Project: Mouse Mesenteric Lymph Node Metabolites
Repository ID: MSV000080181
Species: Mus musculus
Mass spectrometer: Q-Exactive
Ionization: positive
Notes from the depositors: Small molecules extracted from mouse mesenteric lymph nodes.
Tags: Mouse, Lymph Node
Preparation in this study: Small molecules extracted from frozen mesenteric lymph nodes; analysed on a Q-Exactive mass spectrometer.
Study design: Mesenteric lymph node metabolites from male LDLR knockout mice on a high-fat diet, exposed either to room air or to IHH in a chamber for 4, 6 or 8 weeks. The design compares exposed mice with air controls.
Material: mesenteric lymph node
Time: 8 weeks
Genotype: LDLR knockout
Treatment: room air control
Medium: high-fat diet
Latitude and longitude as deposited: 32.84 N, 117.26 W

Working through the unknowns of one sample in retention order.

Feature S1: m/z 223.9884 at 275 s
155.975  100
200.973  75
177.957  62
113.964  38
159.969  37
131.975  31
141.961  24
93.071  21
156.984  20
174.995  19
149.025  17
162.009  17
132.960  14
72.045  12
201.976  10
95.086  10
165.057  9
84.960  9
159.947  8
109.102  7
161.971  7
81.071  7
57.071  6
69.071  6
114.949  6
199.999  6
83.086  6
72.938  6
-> Reads as inorganic or metal-containing ion.

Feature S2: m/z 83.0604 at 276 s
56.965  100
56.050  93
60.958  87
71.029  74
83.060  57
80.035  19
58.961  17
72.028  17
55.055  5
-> Precursor loses HCN to 56.050. Ion formula C4H7N2+; adduct and structure open. This scan alone may not settle the call. Much of the strong signal is not assigned to this ion.

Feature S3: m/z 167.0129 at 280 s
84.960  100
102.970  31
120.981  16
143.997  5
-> Reads as inorganic or metal-containing ion.

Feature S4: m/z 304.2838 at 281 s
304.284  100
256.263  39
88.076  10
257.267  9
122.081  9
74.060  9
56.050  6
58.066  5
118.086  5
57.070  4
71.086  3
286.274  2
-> [M+H]+ of C17H37NO3; a weak lead is N,N-bis(2-hydroxyethyl)tridecan-1-amine oxide, CCCCCCCCCCCCC[N+]([O-])(CCO)CCO or something close to it. Class: Organonitrogen compounds.
Ranked candidates for C17H37NO3 [M+H]+: 55% N,N-bis(2-hydroxyethyl)tridecan-1-amine oxide, CCCCCCCCCCCCC[N+]([O-])(CCO)CCO; 45% not listed

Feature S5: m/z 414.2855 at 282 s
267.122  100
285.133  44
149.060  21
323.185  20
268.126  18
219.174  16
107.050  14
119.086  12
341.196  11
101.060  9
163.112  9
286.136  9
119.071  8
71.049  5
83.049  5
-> Ion formula C22H40NO6+; adduct and structure open. Much of the strong signal is not assigned to this ion.

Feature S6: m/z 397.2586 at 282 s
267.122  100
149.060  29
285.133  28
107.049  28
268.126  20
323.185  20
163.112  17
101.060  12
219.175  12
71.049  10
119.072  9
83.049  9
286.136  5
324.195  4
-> Likely CC(C)(C)c1cc(CCC(=O)OCC(CO)(CO)CO)cc(C(C)(C)C)c1O (C22H36O6, [M+H]+).
Ranked candidates for C22H36O6 [M+H]+: 71% CC(C)(C)c1cc(CCC(=O)OCC(CO)(CO)CO)cc(C(C)(C)C)c1O; 3% CC(C)(C)c1cc(CCC(=O)C(O)C(CO)(CO)CO)cc(C(C)(C)C)c1O; 26% not listed

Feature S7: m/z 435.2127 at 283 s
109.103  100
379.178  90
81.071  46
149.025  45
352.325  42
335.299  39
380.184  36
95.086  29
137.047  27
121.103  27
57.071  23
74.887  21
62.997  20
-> Low-mass fragments fit 95.086 C7H11+, 81.071 C6H9+, 57.071 C4H9+.

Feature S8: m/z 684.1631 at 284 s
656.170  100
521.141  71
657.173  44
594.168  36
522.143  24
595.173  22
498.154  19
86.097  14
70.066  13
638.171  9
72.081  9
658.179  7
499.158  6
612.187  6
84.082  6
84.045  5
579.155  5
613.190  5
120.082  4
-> Precursor loses CO to 656.170. Low-mass fragments fit 86.097 C5H12N+, 72.081 C4H10N+, 70.066 C4H8N+.

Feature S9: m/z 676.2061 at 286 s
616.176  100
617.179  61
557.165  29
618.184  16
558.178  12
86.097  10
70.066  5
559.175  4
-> Low-mass fragments fit 86.097 C5H12N+, 70.066 C4H8N+.

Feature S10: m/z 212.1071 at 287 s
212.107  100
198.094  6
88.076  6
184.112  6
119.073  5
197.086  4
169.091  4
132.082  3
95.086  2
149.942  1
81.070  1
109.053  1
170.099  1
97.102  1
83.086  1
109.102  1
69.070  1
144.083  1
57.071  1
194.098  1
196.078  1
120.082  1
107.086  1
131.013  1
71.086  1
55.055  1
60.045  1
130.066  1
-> Precursor loses CO to 184.112. Tentative composition C14H14NO+. The call may need more than this one scan.

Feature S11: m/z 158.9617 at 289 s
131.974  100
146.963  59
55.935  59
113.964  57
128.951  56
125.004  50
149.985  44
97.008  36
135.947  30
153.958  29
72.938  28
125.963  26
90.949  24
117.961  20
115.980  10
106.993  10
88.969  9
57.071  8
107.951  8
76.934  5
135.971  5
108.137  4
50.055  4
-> Reads as inorganic or metal-containing ion.

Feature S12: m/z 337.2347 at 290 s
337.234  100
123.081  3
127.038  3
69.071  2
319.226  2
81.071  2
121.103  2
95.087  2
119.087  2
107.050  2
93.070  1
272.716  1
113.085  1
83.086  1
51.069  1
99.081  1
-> Precursor loses H2O to 319.226. Tentative composition C18H34NaO4+.

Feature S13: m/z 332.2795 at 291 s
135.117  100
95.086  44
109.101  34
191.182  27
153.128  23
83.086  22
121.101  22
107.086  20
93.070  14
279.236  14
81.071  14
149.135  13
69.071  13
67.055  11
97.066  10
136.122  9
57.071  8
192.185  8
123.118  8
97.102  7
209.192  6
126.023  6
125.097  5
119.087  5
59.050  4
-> C18H38NO4+; most likely C18H34O4 as [M+NH4]+. No structure assigned.
Ranked candidates for C18H34O4 [M+NH4]+: 29% CC(C)CC(C)(C#CC(C)(CC(C)C)OCCO)OCCO; 71% not listed

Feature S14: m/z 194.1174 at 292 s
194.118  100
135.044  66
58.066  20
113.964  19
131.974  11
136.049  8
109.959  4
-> Precursor loses C3H9N to 135.044. Tentatively (4-carboxyphenyl)methyl-trimethylazanium, C[N+](C)(C)Cc1ccc(C(=O)O)cc1 (C11H16NO2, [M]+).
Ranked candidates for C11H16NO2 [M]+: 55% (4-carboxyphenyl)methyl-trimethylazanium, C[N+](C)(C)Cc1ccc(C(=O)O)cc1; 45% not listed

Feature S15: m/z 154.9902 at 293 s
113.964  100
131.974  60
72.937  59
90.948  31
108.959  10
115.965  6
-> Reads as inorganic or metal-containing ion.

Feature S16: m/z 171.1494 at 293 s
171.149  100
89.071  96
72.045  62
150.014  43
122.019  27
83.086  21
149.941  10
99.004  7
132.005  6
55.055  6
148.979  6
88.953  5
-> Tentatively 3-Cyclohexyl-1,1-dimethylurea, CN(C)C(=O)NC1CCCCC1 (C9H18N2O, [M+H]+).
Ranked candidates for C9H18N2O [M+H]+: 62% 3-Cyclohexyl-1,1-dimethylurea, CN(C)C(=O)NC1CCCCC1; 38% not listed

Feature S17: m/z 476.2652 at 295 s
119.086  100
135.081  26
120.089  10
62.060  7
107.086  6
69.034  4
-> Low-mass fragments fit 119.086 C9H11+, 107.086 C8H11+, 62.060 C2H8NO+.

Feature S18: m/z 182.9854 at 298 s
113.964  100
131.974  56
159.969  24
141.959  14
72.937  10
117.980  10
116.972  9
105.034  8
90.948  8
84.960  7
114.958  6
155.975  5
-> Reads as inorganic or metal-containing ion.

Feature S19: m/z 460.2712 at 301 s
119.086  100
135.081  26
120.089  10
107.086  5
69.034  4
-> Low-mass fragments fit 119.086 C9H11+, 107.086 C8H11+. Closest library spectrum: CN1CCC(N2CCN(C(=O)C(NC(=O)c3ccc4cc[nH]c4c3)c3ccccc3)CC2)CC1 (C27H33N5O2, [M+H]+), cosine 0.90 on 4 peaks; too weak to name it.
